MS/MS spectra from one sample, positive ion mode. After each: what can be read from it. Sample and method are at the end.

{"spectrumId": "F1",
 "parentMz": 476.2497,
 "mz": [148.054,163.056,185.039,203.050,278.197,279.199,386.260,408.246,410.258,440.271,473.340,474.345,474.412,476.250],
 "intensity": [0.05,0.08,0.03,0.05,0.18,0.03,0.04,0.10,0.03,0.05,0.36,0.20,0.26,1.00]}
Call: Tentative composition C29H35ClN3O+. RT = 365 s

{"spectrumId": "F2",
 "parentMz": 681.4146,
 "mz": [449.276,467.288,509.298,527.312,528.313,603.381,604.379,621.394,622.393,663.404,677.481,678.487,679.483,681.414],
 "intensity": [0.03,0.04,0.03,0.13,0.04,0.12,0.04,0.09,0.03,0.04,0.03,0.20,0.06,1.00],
 "assignment": ["C31H38NaO+","C31H40NaO2+","C33H42NaO3+","","","","","","","C42H56NaO5+","","","","C42H58NaO6+ (precursor)"]}
Call: Tentative composition C42H58NaO6+. The call may need more than this one scan. Estimated probability 0.65. RT = 407 s.
Candidates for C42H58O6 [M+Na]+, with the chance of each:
  40% Fucoxanthin, CC(=O)OC1CC(C)(C)C(=C=CC(C)=CC=CC(C)=CC=CC=C(C)C=CC=C(C)C(=O)CC23OC2(C)CC(O)CC3(C)C)C(C)(O)C1
  3% CC(=O)OC1CC(C)(C)C2(C=CC(C)=CC=CC(C)=CC=CC=C(C)C=CC=C(C)C(=O)CC34OC3(C)CC(O)CC4(C)C)OC2(C)C1
  57% none of these

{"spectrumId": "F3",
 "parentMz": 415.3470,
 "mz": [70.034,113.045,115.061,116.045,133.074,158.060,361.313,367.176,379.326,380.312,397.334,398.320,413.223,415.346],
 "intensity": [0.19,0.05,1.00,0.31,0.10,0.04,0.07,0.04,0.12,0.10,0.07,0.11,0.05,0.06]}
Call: Mass differences fit NH3 to 398.320, 2 H2O to 379.326. RT = 294 s

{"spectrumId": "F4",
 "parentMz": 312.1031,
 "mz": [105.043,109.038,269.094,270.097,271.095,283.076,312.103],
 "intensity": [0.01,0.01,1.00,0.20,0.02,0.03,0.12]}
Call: Mass differences fit HNCO to 269.094. Candidate ion formulas, none certain: C13H18N3O4S+, score 0.36. RT = 200 s

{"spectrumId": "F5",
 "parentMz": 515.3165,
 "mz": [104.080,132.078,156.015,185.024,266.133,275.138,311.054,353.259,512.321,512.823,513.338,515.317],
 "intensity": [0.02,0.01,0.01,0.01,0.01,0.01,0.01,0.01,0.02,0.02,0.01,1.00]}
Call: Mass differences fit C6H10O5 to 353.259. By mass alone: 104.080 C3H10N3O+. RT = 332 s

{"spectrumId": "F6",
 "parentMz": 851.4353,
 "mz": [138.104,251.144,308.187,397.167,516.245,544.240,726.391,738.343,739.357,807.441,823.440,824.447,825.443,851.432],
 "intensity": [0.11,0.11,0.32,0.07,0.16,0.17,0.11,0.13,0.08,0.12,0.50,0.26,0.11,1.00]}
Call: Mass differences fit CO to 823.440, CO2 to 807.441. RT = 308 s

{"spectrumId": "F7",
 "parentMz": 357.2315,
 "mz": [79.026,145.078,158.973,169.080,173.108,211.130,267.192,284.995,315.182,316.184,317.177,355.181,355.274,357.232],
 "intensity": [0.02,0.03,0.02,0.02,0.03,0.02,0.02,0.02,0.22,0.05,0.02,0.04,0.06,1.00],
 "assignment": ["","C9H9N2+","","","C11H13N2+","","","","C17H23N4O2+","","","","","C20H29N4O2+ (precursor)"]}
Call: Tentatively Rolofylline, CCCn1c(=O)c2nc(C34CC5CC(CC3C5)C4)[nH]c2n(CCC)c1=O (C20H28N4O2, [M+H]+). Estimated probability 0.56. RT = 399 s.
Candidates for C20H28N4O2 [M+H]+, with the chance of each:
  56% Rolofylline, CCCn1c(=O)c2nc(C34CC5CC(CC3C5)C4)[nH]c2n(CCC)c1=O
  44% none of these

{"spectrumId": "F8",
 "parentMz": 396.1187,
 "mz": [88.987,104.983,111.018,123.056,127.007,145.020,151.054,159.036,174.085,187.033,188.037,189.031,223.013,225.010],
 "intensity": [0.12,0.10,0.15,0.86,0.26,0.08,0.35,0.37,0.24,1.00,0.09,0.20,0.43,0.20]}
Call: Candidate ion formulas, none certain: C18H17F3N3O4+, score 0.09. RT = 373 s

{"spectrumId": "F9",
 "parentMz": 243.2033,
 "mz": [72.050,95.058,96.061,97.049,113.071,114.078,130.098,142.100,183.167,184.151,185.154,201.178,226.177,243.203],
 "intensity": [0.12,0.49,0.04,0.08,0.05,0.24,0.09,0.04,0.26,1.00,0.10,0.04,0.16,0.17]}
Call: Mass differences fit NH3 to 226.177. RT = 29 s

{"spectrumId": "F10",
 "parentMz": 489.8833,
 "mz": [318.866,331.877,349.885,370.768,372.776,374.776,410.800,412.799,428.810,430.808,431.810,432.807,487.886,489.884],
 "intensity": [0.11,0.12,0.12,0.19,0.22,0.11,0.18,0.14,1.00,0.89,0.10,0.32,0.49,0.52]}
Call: Reads as inorganic or metal-containing ion. Estimated probability 0.80. RT = 37 s

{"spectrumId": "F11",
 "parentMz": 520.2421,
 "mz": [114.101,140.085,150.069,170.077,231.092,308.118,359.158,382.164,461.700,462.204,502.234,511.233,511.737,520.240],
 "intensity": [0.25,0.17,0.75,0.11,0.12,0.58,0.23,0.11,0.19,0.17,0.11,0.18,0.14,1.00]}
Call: By mass alone: 114.101 C5H12N3+. Candidate ion formulas, none certain: C24H34N5O8+, score 0.27. RT = 218 s

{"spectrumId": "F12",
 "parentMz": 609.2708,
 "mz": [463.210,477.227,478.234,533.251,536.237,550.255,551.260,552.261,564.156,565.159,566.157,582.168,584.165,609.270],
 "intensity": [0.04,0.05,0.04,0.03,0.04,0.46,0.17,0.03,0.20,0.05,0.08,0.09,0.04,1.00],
 "assignment": ["C26H32NaO6+","","","","","","","","","","","","","C32H42NaO10+ (precursor)"]}
Call: Tentative composition C32H42NaO10+. Estimated probability 0.56. RT = 424 s

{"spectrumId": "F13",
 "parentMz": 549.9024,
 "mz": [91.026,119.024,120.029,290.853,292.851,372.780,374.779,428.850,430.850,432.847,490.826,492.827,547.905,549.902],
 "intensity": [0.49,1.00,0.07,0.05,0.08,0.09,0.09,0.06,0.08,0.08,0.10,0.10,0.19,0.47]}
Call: Reads as inorganic or metal-containing ion. Estimated probability 0.80. RT = 134 s

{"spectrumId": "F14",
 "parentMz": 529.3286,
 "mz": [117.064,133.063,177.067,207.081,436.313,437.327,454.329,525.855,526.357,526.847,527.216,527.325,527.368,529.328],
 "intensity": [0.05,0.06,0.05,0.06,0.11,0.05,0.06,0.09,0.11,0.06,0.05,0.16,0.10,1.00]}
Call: By mass alone: 117.064 C4H9N2O2+. RT = 419 s

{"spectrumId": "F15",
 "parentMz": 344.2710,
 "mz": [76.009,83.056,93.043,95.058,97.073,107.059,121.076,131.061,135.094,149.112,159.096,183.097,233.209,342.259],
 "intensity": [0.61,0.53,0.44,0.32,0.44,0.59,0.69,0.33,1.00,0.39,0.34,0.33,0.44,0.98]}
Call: Candidate ion formulas, none certain: C19H39NO2P+, score 0.10. RT = 337 s

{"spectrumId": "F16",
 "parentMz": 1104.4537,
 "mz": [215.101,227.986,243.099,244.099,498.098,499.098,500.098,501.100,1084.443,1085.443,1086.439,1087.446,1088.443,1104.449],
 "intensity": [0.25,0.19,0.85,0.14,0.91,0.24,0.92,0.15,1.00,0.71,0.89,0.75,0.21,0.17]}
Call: Mass differences fit H2O to 1086.439, HF to 1084.443. RT = 64 s

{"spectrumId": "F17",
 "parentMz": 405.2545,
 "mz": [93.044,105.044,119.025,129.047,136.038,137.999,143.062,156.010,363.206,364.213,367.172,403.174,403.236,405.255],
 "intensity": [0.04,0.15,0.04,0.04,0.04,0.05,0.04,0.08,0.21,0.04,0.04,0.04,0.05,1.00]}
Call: Mass differences fit C3H6 to 363.206. RT = 284 s

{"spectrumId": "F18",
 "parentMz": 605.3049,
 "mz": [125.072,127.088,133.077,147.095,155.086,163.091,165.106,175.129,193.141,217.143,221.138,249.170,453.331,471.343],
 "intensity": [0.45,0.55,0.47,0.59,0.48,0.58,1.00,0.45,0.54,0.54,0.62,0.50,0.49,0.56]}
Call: By mass alone: 127.088 C6H11N2O+. RT = 371 s

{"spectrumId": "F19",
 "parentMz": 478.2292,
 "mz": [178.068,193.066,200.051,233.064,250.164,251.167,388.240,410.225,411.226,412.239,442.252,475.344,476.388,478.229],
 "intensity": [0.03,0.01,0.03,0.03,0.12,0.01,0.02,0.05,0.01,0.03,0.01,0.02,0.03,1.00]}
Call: Mass differences fit HCl to 442.252. RT = 339 s

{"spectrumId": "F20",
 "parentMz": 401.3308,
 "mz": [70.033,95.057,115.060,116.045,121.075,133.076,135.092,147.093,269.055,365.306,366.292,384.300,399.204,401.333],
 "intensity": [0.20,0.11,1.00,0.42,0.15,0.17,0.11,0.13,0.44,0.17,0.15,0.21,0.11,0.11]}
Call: Mass differences fit NH3 to 384.300, H2O + NH3 to 366.292, 2 H2O to 365.306. RT = 269 s

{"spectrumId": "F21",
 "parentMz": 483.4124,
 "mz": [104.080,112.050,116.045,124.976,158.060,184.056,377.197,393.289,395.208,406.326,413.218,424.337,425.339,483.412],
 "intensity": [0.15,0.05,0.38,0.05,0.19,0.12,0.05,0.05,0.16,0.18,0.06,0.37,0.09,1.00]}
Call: Mass differences fit C3H9N to 424.337. By mass alone: 104.080 C3H10N3O+. RT = 316 s

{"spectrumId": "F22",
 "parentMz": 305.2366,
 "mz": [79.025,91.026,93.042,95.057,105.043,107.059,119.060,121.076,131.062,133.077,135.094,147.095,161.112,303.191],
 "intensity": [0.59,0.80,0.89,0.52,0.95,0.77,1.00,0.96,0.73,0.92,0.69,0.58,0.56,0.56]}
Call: Not annotated. RT = 403 s

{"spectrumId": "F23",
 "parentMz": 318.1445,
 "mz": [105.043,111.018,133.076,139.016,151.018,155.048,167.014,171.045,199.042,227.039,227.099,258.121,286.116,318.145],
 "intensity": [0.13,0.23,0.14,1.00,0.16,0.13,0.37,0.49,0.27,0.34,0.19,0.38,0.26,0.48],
 "assignment": ["","C4H3N2O2+","C8H9N2+","","","","","C11H7O2+","","","C8H16N2NaO4+","C12H17N3NaO2+","C13H17N3NaO3+","C14H21N3NaO4+ (precursor)"]}
Call: Tentative composition C14H21N3NaO4+. Estimated probability 0.56. RT = 16 s

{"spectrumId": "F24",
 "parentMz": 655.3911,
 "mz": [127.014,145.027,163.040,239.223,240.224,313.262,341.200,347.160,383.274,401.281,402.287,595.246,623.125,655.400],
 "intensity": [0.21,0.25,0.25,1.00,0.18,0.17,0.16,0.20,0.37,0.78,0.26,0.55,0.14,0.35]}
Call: Unknown. RT = 287 s

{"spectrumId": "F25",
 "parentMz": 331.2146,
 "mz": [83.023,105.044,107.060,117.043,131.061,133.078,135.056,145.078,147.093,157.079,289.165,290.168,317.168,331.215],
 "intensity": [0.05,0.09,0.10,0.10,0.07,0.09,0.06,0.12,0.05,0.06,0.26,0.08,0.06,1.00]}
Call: Mass differences fit C3H6 to 289.165. By mass alone: 83.023 C3H3N2O+. RT = 378 s

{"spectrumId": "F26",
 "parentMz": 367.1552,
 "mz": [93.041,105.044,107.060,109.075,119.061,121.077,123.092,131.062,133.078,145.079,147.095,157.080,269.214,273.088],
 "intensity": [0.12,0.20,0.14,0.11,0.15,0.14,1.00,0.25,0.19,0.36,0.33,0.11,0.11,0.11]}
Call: By mass alone: 123.092 C7H11N2+. Candidate ion formulas, none certain: C14H27N2O7S+, score 0.12. RT = 367 s

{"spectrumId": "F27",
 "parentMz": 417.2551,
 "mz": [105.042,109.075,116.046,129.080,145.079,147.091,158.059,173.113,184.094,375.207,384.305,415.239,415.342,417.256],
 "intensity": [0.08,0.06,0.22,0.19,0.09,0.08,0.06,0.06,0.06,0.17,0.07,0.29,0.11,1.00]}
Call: Mass differences fit C3H6 to 375.207. RT = 272 s

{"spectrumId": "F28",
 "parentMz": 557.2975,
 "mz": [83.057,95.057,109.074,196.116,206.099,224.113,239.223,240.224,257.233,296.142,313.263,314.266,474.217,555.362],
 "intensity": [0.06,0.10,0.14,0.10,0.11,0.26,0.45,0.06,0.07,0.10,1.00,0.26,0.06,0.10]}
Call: Not annotated. RT = 288 s

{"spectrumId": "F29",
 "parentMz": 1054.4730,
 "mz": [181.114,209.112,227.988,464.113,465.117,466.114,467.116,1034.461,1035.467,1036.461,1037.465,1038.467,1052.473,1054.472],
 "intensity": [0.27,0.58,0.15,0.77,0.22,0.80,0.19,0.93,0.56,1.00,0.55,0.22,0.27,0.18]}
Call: Mass differences fit H2O to 1036.461, HF to 1034.461. RT = 131 s

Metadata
Source: Cyanobacteria
Instrument: maXis
This injection: method: C18 reversed phase, ESI, maXis Q-TOF
Title: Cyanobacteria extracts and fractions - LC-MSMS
